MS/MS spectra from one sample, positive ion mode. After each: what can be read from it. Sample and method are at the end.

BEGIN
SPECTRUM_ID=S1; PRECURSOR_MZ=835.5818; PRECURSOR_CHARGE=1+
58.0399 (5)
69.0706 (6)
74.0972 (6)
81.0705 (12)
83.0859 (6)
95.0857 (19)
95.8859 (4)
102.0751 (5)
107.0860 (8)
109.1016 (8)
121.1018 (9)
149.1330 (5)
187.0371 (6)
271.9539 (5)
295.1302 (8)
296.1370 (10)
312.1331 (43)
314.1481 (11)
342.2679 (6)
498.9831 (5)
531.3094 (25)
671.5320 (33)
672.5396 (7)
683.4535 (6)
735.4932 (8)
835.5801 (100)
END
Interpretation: Fragments with one fitting formula: 149.1330 C11H17+, 121.1018 C9H13+, 109.1016 C8H13+, 107.0860 C8H11+, 95.0857 C7H11+, 83.0859 C6H11+, 81.0705 C6H9+. No confident formula. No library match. RT = 9.8 min

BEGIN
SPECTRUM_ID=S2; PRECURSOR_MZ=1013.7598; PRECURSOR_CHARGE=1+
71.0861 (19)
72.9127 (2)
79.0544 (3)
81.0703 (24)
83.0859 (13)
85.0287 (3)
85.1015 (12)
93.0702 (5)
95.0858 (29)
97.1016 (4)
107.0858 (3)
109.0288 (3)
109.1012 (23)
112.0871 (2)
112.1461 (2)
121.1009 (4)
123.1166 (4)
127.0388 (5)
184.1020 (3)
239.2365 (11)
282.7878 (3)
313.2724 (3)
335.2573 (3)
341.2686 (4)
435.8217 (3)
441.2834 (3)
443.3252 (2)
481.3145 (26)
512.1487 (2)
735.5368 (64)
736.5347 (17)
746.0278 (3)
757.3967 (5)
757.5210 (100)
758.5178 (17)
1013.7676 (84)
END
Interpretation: Fragments with one fitting formula: 127.0388 C6H7O3+, 109.1012 C8H13+, 95.0858 C7H11+, 93.0702 C7H9+, 85.1015 C6H13+, 83.0859 C6H11+, 81.0703 C6H9+, 71.0861 C5H11+. No confident formula. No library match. RT = 10.9 min

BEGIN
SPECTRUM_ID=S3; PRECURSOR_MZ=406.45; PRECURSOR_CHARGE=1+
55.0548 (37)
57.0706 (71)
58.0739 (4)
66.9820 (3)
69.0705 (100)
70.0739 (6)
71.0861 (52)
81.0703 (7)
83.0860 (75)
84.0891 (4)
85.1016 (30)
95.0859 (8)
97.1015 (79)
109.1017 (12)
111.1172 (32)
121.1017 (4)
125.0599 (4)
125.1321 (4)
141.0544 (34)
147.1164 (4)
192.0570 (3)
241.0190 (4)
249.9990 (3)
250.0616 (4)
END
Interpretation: Fragments with one fitting formula: 141.0544 C7H9O3+, 111.1172 C8H15+, 109.1017 C8H13+, 97.1015 C7H13+, 95.0859 C7H11+, 85.1016 C6H13+, 83.0860 C6H11+, 81.0703 C6H9+, 71.0861 C5H11+, 69.0705 C5H9+, 55.0548 C4H7+. No confident formula. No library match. RT = 9.9 min

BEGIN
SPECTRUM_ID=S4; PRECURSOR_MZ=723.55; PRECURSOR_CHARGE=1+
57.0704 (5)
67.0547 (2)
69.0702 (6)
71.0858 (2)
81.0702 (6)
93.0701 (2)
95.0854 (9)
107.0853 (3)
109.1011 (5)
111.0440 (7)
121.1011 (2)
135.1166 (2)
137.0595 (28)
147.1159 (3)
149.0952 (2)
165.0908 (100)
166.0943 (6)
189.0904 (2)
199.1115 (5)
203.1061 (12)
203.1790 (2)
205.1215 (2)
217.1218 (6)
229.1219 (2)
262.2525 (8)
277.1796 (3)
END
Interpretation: Fragments with one fitting formula: 111.0440 C6H7O2+, 109.1011 C8H13+, 95.0854 C7H11+, 81.0702 C6H9+, 69.0702 C5H9+. No confident formula. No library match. RT = 9.7 min

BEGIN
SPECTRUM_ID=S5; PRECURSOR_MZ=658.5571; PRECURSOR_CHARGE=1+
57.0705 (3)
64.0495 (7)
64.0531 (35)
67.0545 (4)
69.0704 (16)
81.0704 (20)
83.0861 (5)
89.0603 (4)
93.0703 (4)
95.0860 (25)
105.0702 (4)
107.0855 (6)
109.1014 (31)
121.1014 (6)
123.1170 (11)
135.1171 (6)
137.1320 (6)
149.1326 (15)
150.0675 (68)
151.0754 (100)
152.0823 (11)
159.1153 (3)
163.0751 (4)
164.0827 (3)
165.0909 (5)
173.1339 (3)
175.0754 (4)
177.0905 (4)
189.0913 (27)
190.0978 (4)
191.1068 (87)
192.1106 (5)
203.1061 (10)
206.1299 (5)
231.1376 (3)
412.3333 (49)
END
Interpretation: Fragments with one fitting formula: 152.0823 C7H10N3O+, 149.1326 C11H17+, 135.1171 C10H15+, 123.1170 C9H15+, 121.1014 C9H13+, 109.1014 C8H13+, 107.0855 C8H11+, 95.0860 C7H11+, 83.0861 C6H11+, 81.0704 C6H9+, 69.0704 C5H9+. No confident formula. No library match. RT = 9.9 min

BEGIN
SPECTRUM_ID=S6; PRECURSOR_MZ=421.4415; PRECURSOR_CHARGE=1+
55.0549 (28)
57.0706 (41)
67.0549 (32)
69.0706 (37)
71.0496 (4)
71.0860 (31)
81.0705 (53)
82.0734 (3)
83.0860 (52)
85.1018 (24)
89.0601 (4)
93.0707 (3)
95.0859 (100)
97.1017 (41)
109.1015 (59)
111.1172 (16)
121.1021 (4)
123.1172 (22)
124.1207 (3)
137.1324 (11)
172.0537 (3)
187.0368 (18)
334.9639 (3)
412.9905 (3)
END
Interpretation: Fragments with one fitting formula: 137.1324 C10H17+, 123.1172 C9H15+, 111.1172 C8H15+, 109.1015 C8H13+, 97.1017 C7H13+, 95.0859 C7H11+, 85.1018 C6H13+, 83.0860 C6H11+, 81.0705 C6H9+, 71.0860 C5H11+. No confident formula. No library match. RT = 9.7 min

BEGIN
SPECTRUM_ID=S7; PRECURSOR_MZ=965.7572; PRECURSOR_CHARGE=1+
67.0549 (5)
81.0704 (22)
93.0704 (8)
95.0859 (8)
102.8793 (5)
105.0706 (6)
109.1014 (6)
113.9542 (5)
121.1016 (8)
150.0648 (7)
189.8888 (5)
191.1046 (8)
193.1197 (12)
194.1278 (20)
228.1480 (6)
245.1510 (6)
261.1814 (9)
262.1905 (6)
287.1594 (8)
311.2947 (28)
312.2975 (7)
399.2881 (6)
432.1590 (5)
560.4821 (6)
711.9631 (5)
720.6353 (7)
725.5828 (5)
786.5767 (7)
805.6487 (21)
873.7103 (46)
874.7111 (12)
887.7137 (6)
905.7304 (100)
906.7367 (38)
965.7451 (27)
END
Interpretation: Fragments with one fitting formula: 121.1016 C9H13+, 109.1014 C8H13+, 95.0859 C7H11+, 93.0704 C7H9+, 81.0704 C6H9+. No confident formula. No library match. RT = 11.0 min

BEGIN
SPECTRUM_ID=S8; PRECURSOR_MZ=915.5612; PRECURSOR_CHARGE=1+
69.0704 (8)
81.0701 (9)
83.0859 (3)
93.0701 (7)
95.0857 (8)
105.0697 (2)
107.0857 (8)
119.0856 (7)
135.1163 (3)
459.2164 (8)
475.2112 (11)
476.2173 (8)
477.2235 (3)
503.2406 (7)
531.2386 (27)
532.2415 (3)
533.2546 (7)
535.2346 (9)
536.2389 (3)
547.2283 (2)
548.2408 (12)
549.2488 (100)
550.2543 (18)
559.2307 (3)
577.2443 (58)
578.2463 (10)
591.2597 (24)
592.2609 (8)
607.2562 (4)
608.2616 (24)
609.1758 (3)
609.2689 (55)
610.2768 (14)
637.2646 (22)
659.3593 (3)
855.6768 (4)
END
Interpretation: Fragments with one fitting formula: 119.0856 C9H11+, 107.0857 C8H11+, 95.0857 C7H11+, 93.0701 C7H9+, 81.0701 C6H9+, 69.0704 C5H9+. No confident formula. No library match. RT = 10.7 min

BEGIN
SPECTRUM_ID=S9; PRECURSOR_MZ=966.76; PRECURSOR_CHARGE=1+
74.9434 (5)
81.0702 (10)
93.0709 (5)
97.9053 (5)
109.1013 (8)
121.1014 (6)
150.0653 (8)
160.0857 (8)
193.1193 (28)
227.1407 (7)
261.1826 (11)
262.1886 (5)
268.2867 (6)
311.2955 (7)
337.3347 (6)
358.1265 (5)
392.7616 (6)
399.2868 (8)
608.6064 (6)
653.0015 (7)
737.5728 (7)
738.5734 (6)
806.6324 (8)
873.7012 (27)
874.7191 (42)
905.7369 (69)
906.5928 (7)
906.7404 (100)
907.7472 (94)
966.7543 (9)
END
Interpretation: Fragments with one fitting formula: 121.1014 C9H13+, 109.1013 C8H13+, 81.0702 C6H9+. No confident formula. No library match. RT = 11.0 min

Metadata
Sample origin: Euphorbiaceae
Mass spectrometer: Q-Exactive Plus
Preparation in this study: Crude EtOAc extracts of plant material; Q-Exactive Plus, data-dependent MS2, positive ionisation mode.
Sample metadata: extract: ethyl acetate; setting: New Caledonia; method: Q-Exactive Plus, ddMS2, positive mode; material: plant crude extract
Data set: New Caledonian Euphorbiaceae part1
